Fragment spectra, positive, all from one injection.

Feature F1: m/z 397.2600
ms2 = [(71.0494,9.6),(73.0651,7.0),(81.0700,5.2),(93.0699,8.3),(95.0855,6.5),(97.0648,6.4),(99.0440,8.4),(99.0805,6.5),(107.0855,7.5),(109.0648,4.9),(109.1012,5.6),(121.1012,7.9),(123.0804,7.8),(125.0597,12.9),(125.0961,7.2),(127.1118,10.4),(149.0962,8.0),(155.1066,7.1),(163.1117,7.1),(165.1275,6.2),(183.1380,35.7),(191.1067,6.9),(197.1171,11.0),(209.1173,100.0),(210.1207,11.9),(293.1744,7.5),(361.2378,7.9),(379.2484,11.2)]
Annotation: C22H37O6+; most likely C22H36O6 as [M+H]+. No structure assigned. Confidence 0.76. It comes off at 200 s.
Fragment ions: 71.0494 C4H7O+; 73.0651 C4H9O+; 81.0700 C6H9+; 93.0699 C7H9+; 95.0855 C7H11+; 97.0648 C6H9O+; 99.0440 C5H7O2+; 99.0805 C6H11O+; 107.0855 C8H11+; 109.0648 C7H9O+; 109.1012 C8H13+; 121.1012 C9H13+; 125.0597 C7H9O2+; 127.1118 C8H15O+; 149.0962 C10H13O+; 155.1066 C9H15O2+; 163.1117 C11H15O+; 165.1275 C11H17O+; 183.1380 C11H19O2+; 191.1067 C12H15O2+; 197.1171 C11H17O3+; 209.1173 C12H17O3+; 293.1744 C17H25O4+; 361.2378 C22H33O4+; 379.2484 C22H35O5+

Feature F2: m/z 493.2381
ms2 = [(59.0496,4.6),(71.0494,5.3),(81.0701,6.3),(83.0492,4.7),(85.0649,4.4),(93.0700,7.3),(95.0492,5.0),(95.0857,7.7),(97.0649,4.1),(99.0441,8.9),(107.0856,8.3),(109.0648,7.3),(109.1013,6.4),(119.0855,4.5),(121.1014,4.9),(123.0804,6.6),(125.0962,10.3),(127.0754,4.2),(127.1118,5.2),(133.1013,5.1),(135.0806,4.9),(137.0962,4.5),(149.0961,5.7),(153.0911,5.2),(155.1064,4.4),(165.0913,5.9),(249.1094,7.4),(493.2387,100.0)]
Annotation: C24H38NaO9+; most likely C24H38O9 as [M+Na]+. No structure assigned. This scan alone may not settle the call. Confidence 0.72. It comes off at 199 s.
Fragment ions: 59.0496 C3H7O+; 71.0494 C4H7O+; 81.0701 C6H9+; 83.0492 C5H7O+; 85.0649 C5H9O+; 93.0700 C7H9+; 95.0492 C6H7O+; 95.0857 C7H11+; 97.0649 C6H9O+; 99.0441 C5H7O2+; 107.0856 C8H11+; 109.0648 C7H9O+; 109.1013 C8H13+; 119.0855 C9H11+; 121.1014 C9H13+; 127.0754 C7H11O2+; 127.1118 C8H15O+; 133.1013 C10H13+; 137.0962 C9H13O+; 149.0961 C10H13O+; 153.0911 C9H13O2+; 155.1064 C9H15O2+; 165.0913 C10H13O2+; 249.1094 C12H18NaO4+; 493.2387 precursor

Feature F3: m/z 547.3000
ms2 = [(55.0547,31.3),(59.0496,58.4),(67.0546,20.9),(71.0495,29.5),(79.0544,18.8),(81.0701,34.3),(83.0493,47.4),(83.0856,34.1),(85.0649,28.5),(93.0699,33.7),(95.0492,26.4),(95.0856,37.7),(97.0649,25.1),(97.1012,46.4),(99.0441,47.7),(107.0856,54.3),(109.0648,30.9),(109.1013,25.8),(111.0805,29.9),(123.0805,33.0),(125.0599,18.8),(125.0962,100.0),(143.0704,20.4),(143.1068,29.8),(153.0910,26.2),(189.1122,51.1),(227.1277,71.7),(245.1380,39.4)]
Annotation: Candidate ion formulas, none certain: C29H43N2O8+ 0.08. By mass alone: 143.1068 C8H15O2+, 143.0704 C7H11O3+, 125.0599 C7H9O2+, 111.0805 C7H11O+, 109.1013 C8H13+, 109.0648 C7H9O+, 107.0856 C8H11+, 99.0441 C5H7O2+, 97.1012 C7H13+, 97.0649 C6H9O+, 95.0856 C7H11+, 95.0492 C6H7O+, 93.0699 C7H9+, 85.0649 C5H9O+, 83.0856 C6H11+, 83.0493 C5H7O+, 81.0701 C6H9+, 79.0544 C6H7+, 71.0495 C4H7O+, 67.0546 C5H7+, 59.0496 C3H7O+, 55.0547 C4H7+. It comes off at 200 s.

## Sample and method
Organism: Homo sapiens
Acquired on: Q Exactive
Material: oral cavity swab
Extract: ethanol-water (9:1)
Time: day 7
Method: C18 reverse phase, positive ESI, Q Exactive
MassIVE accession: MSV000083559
